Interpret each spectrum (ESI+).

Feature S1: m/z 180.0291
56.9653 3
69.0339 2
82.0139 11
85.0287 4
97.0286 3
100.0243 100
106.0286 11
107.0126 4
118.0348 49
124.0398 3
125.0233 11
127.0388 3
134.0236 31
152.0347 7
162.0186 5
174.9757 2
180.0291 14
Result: Best ion formula, uncertain: C8H6NO4+. tR 0.6 min.

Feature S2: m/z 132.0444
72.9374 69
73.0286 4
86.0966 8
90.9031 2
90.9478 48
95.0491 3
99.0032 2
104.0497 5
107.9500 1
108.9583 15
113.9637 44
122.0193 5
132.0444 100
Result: The ion is C8H6NO+. Another ion of the same compound would help confirm this. Some main peaks are unassigned, so the spectrum may be mixed. tR 0.7 min.

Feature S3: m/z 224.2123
54.0731 3
57.0454 3
69.0703 13 C5H9+ (loss of C8H17N3)
81.0700 35 C6H9+ (loss of C7H17N3)
88.0870 100 C3H10N3+ (loss of C10H16)
93.0699 8 C7H9+ (loss of C6H17N3)
95.0856 13 C7H11+ (loss of C6H15N3)
100.9310 4
116.8378 4
121.0649 5
154.8087 4
165.0549 7
208.2383 4
224.2125 65 C13H26N3+ precursor
Result: C13H26N3+; most likely C13H25N3 as [M+H]+. No structure assigned. Confidence 0.90. tR 4.3 min.

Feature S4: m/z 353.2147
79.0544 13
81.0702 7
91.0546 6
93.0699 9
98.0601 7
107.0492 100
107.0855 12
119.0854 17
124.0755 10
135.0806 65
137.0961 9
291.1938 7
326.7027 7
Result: Low-mass fragments fit 137.0961 C9H13O+, 135.0806 C9H11O+, 124.0755 C7H10NO+, 119.0854 C9H11+, 107.0855 C8H11+, 107.0492 C7H7O+, 98.0601 C5H8NO+, 93.0699 C7H9+, 91.0546 C7H7+, 81.0702 C6H9+, 79.0544 C6H7+. Ranked ion formulas (unconfirmed): C20H33O3S+ 0.44. tR 4.6 min.

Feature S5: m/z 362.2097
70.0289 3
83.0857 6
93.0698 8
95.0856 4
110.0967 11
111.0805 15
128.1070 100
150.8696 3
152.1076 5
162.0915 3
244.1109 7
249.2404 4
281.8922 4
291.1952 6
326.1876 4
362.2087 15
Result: Low-mass fragments fit 128.1070 C7H14NO+, 111.0805 C7H11O+, 110.0967 C7H12N+, 93.0698 C7H9+, 83.0857 C6H11+. Ranked ion formulas (unconfirmed): C17H33NO5P+ 0.40. tR 4.2 min.

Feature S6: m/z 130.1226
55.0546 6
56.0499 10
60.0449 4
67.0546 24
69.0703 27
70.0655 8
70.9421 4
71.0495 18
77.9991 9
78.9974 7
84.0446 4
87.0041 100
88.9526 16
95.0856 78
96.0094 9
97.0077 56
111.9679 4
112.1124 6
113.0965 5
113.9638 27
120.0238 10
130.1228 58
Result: C7H16NO+; most likely C7H15NO as [M+H]+. No structure assigned. tR 4.1 min.

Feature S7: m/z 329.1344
85.0285 22 C4H5O2+
97.0284 7 C5H5O2+
123.0440 24 C7H7O2+
127.0391 6 C6H7O3+
132.0445 100 C8H6NO+ (loss of C6H15NO6)
145.0499 10 C6H9O4+ (loss of C8H12N2O3)
Result: Tentatively Dhurrin, N#CC(OC1OC(CO)C(O)C(O)C1O)c1ccc(O)cc1 or a related isomer (C14H17NO7, [M+NH4]+). Confidence 0.69. tR 0.7 min.
Structure candidates for C14H17NO7 [M+NH4]+, most likely first: Dhurrin, N#CC(OC1OC(CO)C(O)C(O)C1O)c1ccc(O)cc1 (0.69); none of these (0.31)

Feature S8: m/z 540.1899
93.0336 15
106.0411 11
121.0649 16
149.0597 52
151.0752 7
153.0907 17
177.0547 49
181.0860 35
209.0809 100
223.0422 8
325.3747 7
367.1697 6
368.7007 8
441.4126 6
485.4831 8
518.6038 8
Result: Low-mass fragments fit 121.0649 C8H9O+, 93.0336 C6H5O+. tR 2.9 min.

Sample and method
Source given for the study: environmental samples
Acquired on: Q Exactive
Method: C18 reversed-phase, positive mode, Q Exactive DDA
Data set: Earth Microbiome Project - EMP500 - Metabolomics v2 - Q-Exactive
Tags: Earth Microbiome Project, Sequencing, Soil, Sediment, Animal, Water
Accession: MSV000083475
